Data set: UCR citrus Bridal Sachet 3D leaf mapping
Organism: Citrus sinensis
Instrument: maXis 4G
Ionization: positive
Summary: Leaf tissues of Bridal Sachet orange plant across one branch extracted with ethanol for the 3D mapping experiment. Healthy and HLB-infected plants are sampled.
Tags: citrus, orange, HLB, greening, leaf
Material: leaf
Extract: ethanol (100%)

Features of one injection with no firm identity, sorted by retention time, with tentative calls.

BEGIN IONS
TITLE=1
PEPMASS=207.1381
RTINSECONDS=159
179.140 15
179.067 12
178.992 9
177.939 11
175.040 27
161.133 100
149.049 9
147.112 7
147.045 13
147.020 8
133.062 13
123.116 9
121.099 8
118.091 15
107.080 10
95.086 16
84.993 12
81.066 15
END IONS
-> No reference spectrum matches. Formula candidates: C13H19O2+ 0.18. Precursor loses CH2O2 to 161.133. Fragments with one fitting formula: 95.086 C7H11+.

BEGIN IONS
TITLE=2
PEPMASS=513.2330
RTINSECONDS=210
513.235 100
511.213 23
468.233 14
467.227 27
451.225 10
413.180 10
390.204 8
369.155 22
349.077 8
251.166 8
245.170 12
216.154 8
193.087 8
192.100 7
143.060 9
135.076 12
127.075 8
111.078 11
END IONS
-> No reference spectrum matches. No confident formula. Precursor loses CH2O2 to 467.227.

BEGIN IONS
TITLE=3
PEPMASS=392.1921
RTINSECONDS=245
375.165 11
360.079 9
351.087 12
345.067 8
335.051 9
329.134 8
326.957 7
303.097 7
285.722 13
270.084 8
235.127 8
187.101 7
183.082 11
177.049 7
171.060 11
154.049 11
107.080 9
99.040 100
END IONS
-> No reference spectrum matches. No confident formula. Precursor loses NH3 to 375.165. Fragments with one fitting formula: 107.080 C3H11N2O2+.

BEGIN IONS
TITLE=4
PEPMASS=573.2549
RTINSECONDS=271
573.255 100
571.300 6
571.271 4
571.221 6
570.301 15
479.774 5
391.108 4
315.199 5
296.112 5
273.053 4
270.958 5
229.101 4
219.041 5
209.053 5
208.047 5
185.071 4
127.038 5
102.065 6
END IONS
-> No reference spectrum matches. No confident formula. Fragments with one fitting formula: 102.065 C3H8N3O+.

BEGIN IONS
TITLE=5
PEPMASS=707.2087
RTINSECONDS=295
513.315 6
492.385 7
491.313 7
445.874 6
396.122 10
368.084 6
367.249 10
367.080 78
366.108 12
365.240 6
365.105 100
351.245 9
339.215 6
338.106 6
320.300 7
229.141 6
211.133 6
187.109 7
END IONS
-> C38H36NaO12+; most likely C19H18O6 as [2M+Na]+. No structure assigned. Another ion of the same compound would help confirm this.
Fragment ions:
  211.133 = C12H19O3+

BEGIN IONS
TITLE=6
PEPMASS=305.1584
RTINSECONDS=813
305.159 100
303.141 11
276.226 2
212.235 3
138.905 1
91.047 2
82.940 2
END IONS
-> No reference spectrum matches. Formula candidates: C14H25O7+ 0.08.

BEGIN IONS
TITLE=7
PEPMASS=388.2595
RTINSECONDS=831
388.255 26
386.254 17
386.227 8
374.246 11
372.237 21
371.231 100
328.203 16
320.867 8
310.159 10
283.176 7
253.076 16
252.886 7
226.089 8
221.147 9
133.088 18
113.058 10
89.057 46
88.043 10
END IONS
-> [M+Na]+ of C20H35N3O3, probably CCOC(=O)N1CCCC(N2CCC(C(=O)NC3(C)CCC3)CC2)CC1. A better scan would help confirm this.
Chance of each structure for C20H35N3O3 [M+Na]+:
  0.78 CCOC(=O)N1CCCC(N2CCC(C(=O)NC3(C)CCC3)CC2)CC1
  0.22 something else
Fragment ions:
  283.176 = C16H24N2NaO+
  371.231 = C20H32N2NaO3+
  388.255 = C20H35N3NaO3+ (precursor)
